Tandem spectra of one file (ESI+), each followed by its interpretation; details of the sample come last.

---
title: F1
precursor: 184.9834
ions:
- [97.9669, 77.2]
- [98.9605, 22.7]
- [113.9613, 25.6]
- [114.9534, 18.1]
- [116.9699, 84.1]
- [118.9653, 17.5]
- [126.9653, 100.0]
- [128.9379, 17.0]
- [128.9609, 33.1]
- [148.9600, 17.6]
Likely inorganic or metal-containing ion. RT 738 s.

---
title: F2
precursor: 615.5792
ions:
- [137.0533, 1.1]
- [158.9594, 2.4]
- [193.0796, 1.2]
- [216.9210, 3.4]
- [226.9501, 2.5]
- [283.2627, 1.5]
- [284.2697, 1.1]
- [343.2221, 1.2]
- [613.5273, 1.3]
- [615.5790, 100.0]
Likely inorganic or metal-containing ion. RT 698 s.

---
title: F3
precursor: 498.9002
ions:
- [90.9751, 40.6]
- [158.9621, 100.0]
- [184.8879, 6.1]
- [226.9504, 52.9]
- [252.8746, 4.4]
Reads as salt cluster ion (C7H3O10F6Na6+). RT 731 s.

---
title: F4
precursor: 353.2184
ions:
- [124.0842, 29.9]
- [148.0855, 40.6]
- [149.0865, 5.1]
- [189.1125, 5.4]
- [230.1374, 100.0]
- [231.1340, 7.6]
Reads as magnesium adduct ion (MgC13H35N3O4S+). A better scan would help confirm this. RT 733 s.

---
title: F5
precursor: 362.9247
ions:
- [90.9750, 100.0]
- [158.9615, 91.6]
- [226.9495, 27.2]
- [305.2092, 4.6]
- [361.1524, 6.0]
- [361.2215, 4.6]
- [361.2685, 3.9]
Likely inorganic or metal-containing ion. RT 717 s.

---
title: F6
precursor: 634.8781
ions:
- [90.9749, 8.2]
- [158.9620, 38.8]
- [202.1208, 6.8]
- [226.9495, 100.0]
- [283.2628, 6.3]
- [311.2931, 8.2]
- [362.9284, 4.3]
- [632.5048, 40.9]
Likely inorganic or metal-containing ion. RT 704 s.

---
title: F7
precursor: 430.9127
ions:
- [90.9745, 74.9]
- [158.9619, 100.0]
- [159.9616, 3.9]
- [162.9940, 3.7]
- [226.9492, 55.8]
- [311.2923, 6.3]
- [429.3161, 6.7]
Reads as salt cluster ion (C6H6O12Na7+). RT 710 s.

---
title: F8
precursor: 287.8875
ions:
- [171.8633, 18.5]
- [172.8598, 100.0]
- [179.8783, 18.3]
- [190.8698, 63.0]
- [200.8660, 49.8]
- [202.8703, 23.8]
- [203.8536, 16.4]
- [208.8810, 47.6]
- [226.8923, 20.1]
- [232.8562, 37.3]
Likely inorganic or metal-containing ion. RT 739 s.

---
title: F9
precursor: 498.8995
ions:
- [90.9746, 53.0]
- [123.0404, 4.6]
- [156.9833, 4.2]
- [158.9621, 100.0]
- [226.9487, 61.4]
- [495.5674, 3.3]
Reads as salt cluster ion (C7H7O14Na8+). RT 697 s.

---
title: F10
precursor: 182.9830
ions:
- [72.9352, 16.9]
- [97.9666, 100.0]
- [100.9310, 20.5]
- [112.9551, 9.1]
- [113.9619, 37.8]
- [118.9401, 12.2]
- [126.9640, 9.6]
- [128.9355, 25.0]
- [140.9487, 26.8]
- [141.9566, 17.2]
Likely inorganic or metal-containing ion. RT 746 s.

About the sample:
Source: Mus musculus
Acquired on: maXis
Study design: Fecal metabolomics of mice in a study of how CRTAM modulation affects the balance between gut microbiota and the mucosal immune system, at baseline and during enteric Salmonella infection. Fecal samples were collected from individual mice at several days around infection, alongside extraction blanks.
Extract: 50% methanol
Material: feces
Method: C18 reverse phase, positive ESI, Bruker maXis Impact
Health: healthy
Treatment: Salmonella infection
Time: day 10
Sex: female
Title: SEED - Mouse Fecal Samples
